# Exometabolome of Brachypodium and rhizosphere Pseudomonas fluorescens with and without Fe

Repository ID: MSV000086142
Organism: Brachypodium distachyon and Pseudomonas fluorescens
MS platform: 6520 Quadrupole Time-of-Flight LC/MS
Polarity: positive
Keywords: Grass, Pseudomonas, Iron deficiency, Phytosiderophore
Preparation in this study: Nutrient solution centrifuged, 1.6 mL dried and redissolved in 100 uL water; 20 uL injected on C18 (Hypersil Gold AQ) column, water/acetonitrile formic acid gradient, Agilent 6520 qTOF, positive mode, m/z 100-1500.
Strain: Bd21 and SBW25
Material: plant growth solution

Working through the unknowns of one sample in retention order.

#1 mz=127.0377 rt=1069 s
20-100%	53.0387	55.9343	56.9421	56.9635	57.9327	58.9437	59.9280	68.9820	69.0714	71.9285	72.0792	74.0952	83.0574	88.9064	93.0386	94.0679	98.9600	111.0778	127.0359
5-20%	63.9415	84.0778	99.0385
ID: Best ion formula, uncertain: C6H7O3+. Much of the strong signal is not assigned to this ion.

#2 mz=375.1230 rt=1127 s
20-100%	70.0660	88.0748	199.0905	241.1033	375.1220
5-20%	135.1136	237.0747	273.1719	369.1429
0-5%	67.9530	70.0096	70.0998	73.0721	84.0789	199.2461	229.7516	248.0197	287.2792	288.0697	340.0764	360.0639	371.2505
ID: Losses from the precursor: C6H8O6 to 199.0905. Low-mass fragments fit 88.0748 C4H10NO+.

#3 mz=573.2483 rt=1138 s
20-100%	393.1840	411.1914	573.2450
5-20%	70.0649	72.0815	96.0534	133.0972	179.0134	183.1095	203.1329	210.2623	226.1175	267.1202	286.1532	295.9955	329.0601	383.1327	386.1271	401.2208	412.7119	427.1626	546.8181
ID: Losses from the precursor: C6H12O6 to 393.1840. Low-mass fragments fit 70.0649 C4H8N+.

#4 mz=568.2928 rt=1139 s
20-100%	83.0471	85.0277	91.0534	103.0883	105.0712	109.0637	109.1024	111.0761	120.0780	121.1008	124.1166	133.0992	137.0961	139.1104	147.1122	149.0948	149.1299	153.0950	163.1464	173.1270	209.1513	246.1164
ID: Best ion formula, uncertain: C25H46NO13+.

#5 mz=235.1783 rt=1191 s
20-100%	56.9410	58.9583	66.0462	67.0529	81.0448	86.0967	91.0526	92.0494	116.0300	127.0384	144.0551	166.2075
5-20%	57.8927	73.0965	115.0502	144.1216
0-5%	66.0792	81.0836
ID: C14H23N2O+; most likely C14H22N2O as [M+H]+. No structure assigned. Likely class: Carboxylic acids and derivatives. (p = 0.71).
Peak assignments: 67.0529 C5H7+ | 81.0448 C4H5N2+ | 86.0967 C5H12N+ | 91.0526 C7H7+ | 92.0494 C6H6N+

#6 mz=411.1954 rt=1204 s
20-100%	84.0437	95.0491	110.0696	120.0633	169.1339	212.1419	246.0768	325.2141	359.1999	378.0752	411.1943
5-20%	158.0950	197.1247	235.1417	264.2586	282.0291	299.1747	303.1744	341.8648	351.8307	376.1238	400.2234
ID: Low-mass fragments fit 158.0950 C11H12N+, 110.0696 C5H8N3+, 95.0491 C6H7O+, 84.0437 C4H6NO+.

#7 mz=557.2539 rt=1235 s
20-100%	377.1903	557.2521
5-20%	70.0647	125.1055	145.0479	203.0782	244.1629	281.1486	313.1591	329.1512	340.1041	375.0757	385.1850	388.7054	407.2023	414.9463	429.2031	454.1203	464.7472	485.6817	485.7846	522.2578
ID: Losses from the precursor: C6H12O6 to 377.1903. Low-mass fragments fit 125.1055 C7H13N2+, 70.0647 C4H8N+.

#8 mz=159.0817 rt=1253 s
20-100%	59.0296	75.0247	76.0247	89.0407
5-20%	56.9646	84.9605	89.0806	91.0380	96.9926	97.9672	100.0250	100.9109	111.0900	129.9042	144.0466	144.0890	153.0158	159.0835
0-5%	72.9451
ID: Low-mass fragments fit 111.0900 C6H11N2+.

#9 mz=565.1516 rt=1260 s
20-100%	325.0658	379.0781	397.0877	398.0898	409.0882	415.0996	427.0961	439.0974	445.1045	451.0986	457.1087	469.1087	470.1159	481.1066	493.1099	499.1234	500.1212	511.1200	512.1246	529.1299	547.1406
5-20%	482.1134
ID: [M+H]+ of C26H28O14; a weak lead is Isoschaftoside, O=c1cc(-c2ccc(O)cc2)oc2c(C3OC(CO)C(O)C(O)C3O)c(O)c(C3OCC(O)C(O)C3O)c(O)c12 or something close to it. Likely class: Flavonoids. (p = 0.51).
Peak assignments: 325.0658 C18H13O6+ | 397.0877 C21H17O8+ | 415.0996 C21H19O9+ | 427.0961 C22H19O9+ | 439.0974 C23H19O9+ | 451.0986 C24H19O9+ | 457.1087 C23H21O10+ | 469.1087 C24H21O10+ loss of C2H8O4 | 470.1159 C24H22O10+• | 481.1066 C25H21O10+ loss of CH8O4 | 493.1099 C26H21O10+ loss of H8O4 | 511.1200 C26H23O11+ loss of 3 H2O | 512.1246 C26H24O11+• | 529.1299 C26H25O12+ loss of 2 H2O | 547.1406 C26H27O13+ loss of H2O

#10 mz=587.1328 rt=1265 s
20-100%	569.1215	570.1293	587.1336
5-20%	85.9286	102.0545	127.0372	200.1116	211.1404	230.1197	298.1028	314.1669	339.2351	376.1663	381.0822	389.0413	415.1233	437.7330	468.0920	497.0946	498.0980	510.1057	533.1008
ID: C26H28NaO14+; most likely C26H28O14 as [M+Na]+. No structure assigned. (p = 0.76).
Peak assignments: 127.0372 C6H7O3+ | 569.1215 C26H26NaO13+ loss of H2O | 570.1293 C26H27NaO13+• | 587.1336 precursor

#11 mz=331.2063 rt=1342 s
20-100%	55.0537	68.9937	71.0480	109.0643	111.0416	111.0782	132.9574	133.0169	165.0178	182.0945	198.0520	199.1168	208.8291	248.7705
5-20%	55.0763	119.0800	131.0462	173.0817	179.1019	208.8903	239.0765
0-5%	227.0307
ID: Low-mass fragments fit 119.0800 C4H11N2O2+, 109.0643 C7H9O+, 55.0537 C4H7+.

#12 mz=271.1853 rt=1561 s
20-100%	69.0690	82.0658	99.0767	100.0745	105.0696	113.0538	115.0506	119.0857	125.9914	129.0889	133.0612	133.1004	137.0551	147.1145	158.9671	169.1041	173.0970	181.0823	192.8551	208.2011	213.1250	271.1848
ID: Low-mass fragments fit 69.0690 C5H9+.

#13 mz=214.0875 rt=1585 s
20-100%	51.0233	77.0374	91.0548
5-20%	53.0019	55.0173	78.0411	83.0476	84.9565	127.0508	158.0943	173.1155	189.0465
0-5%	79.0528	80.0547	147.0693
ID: Best ion formula, uncertain: C10H16NO2S+. (p = 0.89).
Peak assignments: 51.0233 C4H3+ | 53.0019 C3HO+ | 55.0173 C3H3O+ | 77.0374 C6H5+ | 79.0528 C6H7+ | 83.0476 C5H7O+

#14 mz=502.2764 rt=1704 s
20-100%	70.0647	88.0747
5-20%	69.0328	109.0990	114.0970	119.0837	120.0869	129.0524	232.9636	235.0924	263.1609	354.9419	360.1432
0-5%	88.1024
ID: Low-mass fragments fit 88.0747 C4H10NO+, 70.0647 C4H8N+.

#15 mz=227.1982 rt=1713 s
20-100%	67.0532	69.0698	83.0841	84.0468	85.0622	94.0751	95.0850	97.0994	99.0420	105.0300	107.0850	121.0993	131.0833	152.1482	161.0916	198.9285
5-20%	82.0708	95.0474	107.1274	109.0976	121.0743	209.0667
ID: Best ion formula, uncertain: C14H27O2+. (p = 0.88).
Peak assignments: 67.0532 C5H7+ | 69.0698 C5H9+ | 83.0841 C6H11+ | 95.0474 C6H7O+ | 95.0850 C7H11+ | 97.0994 C7H13+ | 107.0850 C8H11+ | 121.0993 C9H13+
Structure candidates, most likely first: 9E-Dodecenyl acetate, CCC=CCCCCCCCCOC(C)=O as [M+H]+: 9% | hydroxytetradecanoate, CCCCCCCCCCCC(O)CC(=O)O as [M+H-H2O]+: 3% | none of these: 88%

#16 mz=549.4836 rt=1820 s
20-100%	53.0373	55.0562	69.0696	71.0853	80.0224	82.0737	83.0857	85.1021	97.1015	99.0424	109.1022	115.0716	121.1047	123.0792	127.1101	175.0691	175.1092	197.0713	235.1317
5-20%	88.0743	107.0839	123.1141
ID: Low-mass fragments fit 107.0839 C8H11+, 88.0743 C4H10NO+, 83.0857 C6H11+, 71.0853 C5H11+, 69.0696 C5H9+.

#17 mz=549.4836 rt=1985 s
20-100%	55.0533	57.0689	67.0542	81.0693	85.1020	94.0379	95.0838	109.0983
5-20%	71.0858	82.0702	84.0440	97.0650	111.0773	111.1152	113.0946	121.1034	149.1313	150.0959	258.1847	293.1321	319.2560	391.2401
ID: Best ion formula, uncertain: C35H65O4+. Likely class: Glycerolipids. (p = 0.86).
Peak assignments: 55.0533 C4H7+ | 57.0689 C4H9+ | 67.0542 C5H7+ | 71.0858 C5H11+ | 81.0693 C6H9+ | 95.0838 C7H11+ | 97.0650 C6H9O+ | 111.1152 C8H15+ | 113.0946 C7H13O+ | 149.1313 C11H17+

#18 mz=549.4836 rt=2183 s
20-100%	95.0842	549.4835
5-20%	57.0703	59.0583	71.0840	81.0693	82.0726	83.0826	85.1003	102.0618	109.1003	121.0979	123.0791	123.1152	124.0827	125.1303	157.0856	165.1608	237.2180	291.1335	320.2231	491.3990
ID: Best ion formula, uncertain: C35H65O4+.

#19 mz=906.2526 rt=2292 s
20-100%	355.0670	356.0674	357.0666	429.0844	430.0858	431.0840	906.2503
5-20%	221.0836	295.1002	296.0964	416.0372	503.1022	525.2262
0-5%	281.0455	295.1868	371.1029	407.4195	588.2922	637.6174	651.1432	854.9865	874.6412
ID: Likely siloxane background ion. (p = 0.95)

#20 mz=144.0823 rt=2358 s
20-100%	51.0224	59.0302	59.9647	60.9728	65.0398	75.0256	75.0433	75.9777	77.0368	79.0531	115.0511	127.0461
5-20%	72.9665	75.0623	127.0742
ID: No annotation.

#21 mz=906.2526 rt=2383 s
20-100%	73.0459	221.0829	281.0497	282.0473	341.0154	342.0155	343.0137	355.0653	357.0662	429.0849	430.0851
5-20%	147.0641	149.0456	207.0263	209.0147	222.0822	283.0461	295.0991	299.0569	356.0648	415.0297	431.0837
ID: Likely siloxane background ion. This scan alone may not settle the call. (p = 0.93)
